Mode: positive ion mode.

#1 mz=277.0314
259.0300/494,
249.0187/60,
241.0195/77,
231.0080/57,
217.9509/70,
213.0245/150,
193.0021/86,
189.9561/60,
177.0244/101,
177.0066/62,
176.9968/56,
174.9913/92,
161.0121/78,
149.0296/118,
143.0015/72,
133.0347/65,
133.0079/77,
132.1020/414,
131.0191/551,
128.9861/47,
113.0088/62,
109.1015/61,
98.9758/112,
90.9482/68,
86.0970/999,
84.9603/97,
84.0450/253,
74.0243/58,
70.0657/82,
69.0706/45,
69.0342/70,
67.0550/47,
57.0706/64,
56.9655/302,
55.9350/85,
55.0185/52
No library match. No formula scored well. By mass alone: 74.0243 C2H4NO2+, 70.0657 C4H8N+, 69.0342 C4H5O+, 57.0706 C4H9+, 55.0185 C3H3O+. RT = 5.4 min

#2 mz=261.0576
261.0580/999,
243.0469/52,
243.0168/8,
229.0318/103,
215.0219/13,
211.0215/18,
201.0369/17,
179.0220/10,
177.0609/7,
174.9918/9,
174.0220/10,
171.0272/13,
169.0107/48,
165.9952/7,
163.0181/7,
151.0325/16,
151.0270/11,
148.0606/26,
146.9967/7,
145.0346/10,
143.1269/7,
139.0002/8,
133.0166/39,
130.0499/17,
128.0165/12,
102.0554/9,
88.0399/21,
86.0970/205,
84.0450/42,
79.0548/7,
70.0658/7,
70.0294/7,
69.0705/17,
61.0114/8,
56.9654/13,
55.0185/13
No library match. No formula scored well. Neutral losses: CH4O to 229.0318. By mass alone: 130.0499 C5H8NO3+, 55.0185 C3H3O+. RT = 5.4 min

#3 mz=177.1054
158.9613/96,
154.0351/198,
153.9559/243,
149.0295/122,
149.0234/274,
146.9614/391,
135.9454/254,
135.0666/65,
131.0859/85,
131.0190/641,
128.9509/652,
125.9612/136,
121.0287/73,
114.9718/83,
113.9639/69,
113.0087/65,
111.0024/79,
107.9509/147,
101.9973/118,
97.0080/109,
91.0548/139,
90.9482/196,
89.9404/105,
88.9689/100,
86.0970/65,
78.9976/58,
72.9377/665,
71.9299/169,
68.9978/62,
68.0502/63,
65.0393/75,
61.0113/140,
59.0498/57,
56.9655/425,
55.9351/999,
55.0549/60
Ion formula probably C7H17N2OS+. This ion alone may not settle the call. Much of the strong signal is not assigned to this ion. RT = 5.5 min

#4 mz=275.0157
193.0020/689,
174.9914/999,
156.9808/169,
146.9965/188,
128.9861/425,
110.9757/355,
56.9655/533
Likely calcium adduct ion: CaC4H13NO10+. Estimated probability 0.76. RT = 5.5 min

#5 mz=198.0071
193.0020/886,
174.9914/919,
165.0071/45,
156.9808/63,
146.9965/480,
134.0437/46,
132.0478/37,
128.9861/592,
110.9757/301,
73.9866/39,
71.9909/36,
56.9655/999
Likely calcium adduct ion: CaC6H8NO4+. Estimated probability 0.94. RT = 5.5 min

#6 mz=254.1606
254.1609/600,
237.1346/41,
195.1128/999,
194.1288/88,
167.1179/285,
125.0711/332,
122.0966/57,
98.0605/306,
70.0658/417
[M+H]+ of C11H19N5O2; a weak lead is Verpacamide A, NC(N)=NCCCC1NC(=O)C2CCCN2C1=O or something close to it. Likely class: Carboxylic acids and derivatives. Estimated probability 0.51. RT = 5.5 min.
Structure candidates for C11H19N5O2 [M+H]+, most likely first: Verpacamide A, NC(N)=NCCCC1NC(=O)C2CCCN2C1=O: 39%; not listed: 61%
Peaks: 254.1609: C11H20N5O2+ (precursor); 237.1346: C11H17N4O2+; 195.1128: C10H15N2O2+; 194.1288: C10H16N3O+; 167.1179: C9H15N2O+; 125.0711: C6H9N2O+; 122.0966: C8H12N+; 98.0605: C5H8NO+; 70.0658: C4H8N+

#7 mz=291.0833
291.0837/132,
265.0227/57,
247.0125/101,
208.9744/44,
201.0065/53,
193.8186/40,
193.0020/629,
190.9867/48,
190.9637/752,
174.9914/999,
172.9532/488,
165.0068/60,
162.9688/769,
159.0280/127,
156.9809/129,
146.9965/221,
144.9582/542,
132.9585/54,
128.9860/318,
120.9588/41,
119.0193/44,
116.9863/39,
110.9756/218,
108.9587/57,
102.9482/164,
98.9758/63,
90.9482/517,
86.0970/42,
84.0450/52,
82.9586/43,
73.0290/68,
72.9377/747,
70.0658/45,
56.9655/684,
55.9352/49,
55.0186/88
Likely calcium adduct ion: CaC7H20N2O6Na+. Estimated probability 0.57. RT = 5.5 min

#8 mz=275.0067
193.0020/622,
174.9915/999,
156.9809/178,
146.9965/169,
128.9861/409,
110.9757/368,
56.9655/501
Likely calcium adduct ion: CaC8H11O8+. Estimated probability 0.86. RT = 5.5 min

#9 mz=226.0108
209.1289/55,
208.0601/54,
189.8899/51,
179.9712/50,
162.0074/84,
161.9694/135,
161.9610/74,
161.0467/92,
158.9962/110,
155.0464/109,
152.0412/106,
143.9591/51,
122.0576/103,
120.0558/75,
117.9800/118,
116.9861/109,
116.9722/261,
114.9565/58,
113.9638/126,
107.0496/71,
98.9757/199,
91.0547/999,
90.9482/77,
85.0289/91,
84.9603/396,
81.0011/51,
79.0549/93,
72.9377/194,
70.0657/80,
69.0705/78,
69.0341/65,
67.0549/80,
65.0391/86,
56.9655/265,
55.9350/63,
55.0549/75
The ion is C7H9KNO5+. This ion alone may not settle the call. Much of the strong signal is not assigned to this ion. RT = 5.5 min

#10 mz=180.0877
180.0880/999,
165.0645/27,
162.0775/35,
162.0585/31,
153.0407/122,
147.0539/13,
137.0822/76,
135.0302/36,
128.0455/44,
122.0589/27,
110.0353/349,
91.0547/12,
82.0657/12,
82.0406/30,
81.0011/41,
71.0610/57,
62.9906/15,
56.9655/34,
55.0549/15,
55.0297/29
[M+H]+ of C7H9N5O; a weak lead is CN(C)c1nc2nc[nH]c2c(=O)[nH]1 or something close to it. Likely class: Imidazopyrimidines. Estimated probability 0.51. RT = 5.5 min.
Structure candidates for C7H9N5O [M+H]+, most likely first: CN(C)c1nc2nc[nH]c2c(=O)[nH]1: 38%; not listed: 62%
Peaks: 180.0880: C7H10N5O+ (precursor); 162.0775: C7H8N5+; 137.0822: C6H9N4+; 135.0302: C5H3N4O+; 110.0353: C4H4N3O+; 82.0406: C3H4N3+; 71.0610: C3H7N2+; 55.0549: C4H7+; 55.0297: C2H3N2+

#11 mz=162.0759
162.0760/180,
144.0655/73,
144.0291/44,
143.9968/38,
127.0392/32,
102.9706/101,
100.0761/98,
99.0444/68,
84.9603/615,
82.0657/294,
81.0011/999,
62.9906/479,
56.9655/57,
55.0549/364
Likely formula C6H11NO4 ([M+H]+, ion C6H12NO4+). Much of the strong signal is not assigned to this ion. RT = 5.5 min

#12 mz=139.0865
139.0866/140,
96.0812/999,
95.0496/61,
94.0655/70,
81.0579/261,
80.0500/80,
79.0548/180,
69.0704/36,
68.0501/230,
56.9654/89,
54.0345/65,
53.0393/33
Likely formula C7H10N2O ([M+H]+, ion C7H11N2O+). Estimated probability 0.76. RT = 5.5 min.
Peaks: 139.0866: C7H11N2O+ (precursor); 96.0812: C6H10N+; 95.0496: C6H7O+; 94.0655: C6H8N+; 80.0500: C5H6N+; 79.0548: C6H7+; 68.0501: C4H6N+; 54.0345: C3H4N+

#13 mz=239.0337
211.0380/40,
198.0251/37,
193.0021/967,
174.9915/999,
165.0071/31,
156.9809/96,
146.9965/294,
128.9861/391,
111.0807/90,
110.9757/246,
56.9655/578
Likely calcium adduct ion: CaC8H11N2O4+. Estimated probability 0.84. RT = 5.5 min

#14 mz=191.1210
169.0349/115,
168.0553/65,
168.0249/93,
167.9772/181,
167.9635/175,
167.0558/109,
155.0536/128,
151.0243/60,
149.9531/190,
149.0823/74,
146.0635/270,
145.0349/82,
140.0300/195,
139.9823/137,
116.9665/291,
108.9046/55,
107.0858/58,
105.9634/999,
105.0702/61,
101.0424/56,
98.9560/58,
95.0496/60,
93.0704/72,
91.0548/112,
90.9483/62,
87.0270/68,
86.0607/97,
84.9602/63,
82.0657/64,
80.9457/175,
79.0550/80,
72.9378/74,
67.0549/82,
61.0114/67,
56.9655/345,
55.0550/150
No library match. No formula scored well. Neutral losses: C2H7N to 146.0635. By mass alone: 86.0607 C4H8NO+, 55.0550 C4H7+. RT = 5.5 min

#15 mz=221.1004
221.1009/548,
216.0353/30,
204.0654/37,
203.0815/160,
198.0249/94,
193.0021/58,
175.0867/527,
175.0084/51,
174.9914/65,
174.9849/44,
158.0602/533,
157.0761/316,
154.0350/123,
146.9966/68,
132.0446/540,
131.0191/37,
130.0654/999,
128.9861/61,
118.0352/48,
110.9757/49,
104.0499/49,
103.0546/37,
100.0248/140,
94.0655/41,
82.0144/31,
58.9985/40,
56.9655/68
The ion is C8H14N4NaO2+. This ion alone may not settle the call. Much of the strong signal is not assigned to this ion. RT = 5.5 min

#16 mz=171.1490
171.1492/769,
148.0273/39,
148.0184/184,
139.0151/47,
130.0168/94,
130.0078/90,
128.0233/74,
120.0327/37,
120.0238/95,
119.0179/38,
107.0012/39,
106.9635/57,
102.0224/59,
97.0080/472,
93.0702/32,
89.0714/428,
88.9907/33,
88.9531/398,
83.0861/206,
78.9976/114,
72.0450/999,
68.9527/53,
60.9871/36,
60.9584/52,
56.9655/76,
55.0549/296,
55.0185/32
Likely formula C9H18N2O ([M+H]+, ion C9H19N2O+). Estimated probability 0.82. RT = 5.5 min.
Structure candidates for C9H18N2O [M+H]+, most likely first: 3-Cyclohexyl-1,1-dimethylurea, CN(C)C(=O)NC1CCCCC1: 49%; not listed: 51%
Peaks: 171.1492: C9H19N2O+ (precursor); 89.0714: C3H9N2O+; 83.0861: C6H11+; 72.0450: C3H6NO+; 55.0549: C4H7+

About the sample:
Source: Arabidopsis thaliana
Acquired on: Q Exactive
Method: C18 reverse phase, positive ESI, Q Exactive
Setting: far-red enriched light
Material: leaves
Extract: methanol-water (1:1)
Genotype: sulfotransferase 2a mutant
Time: 1 h after wounding
Treatment: wounding
Title: Athaliana WT mutant 0-6h positive mode
Repository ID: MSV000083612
